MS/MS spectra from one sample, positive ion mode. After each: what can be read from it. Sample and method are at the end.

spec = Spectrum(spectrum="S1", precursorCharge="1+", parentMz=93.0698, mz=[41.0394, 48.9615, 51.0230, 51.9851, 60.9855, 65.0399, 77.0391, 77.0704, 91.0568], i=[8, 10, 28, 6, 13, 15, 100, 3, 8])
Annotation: Neutral losses: C3H6 to 51.0230. Fragments with one fitting formula: 77.0391 C6H5+, 51.0230 C4H3+. No formula scored well. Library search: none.

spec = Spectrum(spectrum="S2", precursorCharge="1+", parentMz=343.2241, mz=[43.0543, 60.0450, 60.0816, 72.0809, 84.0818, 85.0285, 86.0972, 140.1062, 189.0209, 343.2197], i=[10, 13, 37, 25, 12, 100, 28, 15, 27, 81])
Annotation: Fragments with one fitting formula: 85.0285 C4H5O2+, 72.0809 C4H10N+, 43.0543 C3H7+. No formula scored well. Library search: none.

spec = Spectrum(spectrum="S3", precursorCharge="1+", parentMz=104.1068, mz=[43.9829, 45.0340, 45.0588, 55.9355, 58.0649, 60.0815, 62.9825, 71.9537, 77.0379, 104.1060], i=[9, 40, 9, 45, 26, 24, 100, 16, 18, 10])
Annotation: Neutral losses: C2H6O to 58.0649, C3H9N to 45.0340. Fragments with one fitting formula: 58.0649 C3H8N+, 45.0340 C2H5O+. No formula scored well. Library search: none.

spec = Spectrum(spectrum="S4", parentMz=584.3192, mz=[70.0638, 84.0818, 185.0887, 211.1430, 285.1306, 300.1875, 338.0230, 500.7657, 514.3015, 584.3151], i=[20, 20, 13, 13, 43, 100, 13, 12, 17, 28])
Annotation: Tentative composition C29H42N7O6+.
Chance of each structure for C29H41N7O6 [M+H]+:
  CC(C)CC(NC(=O)C1CCCN1C(=O)C(Cc1ccccc1)NC(=O)C(N)Cc1cnc[nH]1)C(=O)NC(C)C(=O)O (in silico) 11%
  other 89%

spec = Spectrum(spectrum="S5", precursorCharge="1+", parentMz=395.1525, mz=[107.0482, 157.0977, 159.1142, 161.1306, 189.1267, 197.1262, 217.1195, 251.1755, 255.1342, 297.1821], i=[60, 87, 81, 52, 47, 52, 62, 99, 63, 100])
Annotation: No formula scored well. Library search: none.

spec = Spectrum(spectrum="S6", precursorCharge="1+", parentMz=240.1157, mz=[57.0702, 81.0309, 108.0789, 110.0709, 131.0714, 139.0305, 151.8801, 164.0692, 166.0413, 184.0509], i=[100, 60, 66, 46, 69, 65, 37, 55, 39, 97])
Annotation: Fragments with one fitting formula: 110.0709 C5H8N3+, 57.0702 C4H9+. No formula scored well. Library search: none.

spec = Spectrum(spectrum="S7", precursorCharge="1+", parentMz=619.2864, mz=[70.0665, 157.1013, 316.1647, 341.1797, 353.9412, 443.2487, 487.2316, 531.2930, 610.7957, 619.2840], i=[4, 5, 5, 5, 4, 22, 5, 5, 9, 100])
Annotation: Fragments with one fitting formula: 157.1013 C12H13+. No formula scored well. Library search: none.

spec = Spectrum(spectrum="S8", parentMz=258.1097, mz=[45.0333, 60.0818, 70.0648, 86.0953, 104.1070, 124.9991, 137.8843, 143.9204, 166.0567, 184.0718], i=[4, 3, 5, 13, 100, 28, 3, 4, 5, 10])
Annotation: Tentative composition C8H21NO6P+. This spectrum alone may not be enough to confirm it.

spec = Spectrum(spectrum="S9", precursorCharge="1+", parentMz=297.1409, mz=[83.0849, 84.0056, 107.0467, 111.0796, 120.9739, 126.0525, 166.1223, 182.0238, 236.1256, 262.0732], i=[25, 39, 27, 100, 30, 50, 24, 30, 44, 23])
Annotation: Fragments with one fitting formula: 166.1223 C10H16NO+, 83.0849 C6H11+. No formula scored well. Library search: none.

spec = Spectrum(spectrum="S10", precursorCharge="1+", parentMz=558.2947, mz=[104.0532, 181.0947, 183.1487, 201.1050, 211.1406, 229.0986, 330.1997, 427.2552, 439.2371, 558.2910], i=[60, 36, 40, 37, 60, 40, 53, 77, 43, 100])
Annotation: No formula scored well. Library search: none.

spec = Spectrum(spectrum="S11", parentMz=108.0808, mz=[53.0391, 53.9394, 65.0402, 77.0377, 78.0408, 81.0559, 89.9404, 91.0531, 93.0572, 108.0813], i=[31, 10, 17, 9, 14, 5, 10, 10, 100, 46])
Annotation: Neutral losses: NH3 to 91.0531. [M+H]+ of C7H9N; best candidate, uncertain: 4-Methylaniline, Cc1ccc(N)cc1.
Chance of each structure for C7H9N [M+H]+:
  4-Methylaniline, Cc1ccc(N)cc1 52%
  N-Methylaniline, CNc1ccccc1 7%
  2,4-Lutidine, Cc1ccnc(C)c1 6%
  other 35%

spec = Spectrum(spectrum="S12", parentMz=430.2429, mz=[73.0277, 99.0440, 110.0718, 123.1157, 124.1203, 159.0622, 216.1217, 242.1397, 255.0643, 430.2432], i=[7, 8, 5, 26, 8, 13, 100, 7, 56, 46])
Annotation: Fragments with one fitting formula: 99.0440 C5H7O2+, 73.0277 C3H5O2+. No formula scored well. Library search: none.

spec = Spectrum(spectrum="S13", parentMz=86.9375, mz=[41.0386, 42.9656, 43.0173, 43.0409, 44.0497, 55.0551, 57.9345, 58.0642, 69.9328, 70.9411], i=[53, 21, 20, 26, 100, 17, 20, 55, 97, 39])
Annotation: No formula scored well. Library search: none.

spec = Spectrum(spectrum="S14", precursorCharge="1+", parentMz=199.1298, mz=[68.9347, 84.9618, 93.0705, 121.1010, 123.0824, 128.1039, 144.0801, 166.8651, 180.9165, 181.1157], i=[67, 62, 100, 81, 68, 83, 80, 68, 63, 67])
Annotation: No formula scored well. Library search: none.

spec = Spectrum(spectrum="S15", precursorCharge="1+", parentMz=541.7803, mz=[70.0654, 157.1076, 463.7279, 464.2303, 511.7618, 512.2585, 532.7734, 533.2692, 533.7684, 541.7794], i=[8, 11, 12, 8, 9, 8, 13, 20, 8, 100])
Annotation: Fragments with one fitting formula: 157.1076 C6H13N4O+, 70.0654 C4H8N+. No formula scored well. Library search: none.

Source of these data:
Species: Homo sapiens
Acquired on: 6545 Q-TOF LC/MS
Study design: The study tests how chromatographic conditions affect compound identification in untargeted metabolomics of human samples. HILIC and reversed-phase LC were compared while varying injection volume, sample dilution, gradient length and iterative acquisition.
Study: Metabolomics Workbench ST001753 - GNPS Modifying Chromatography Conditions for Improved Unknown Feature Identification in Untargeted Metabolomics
Keywords: GNPS
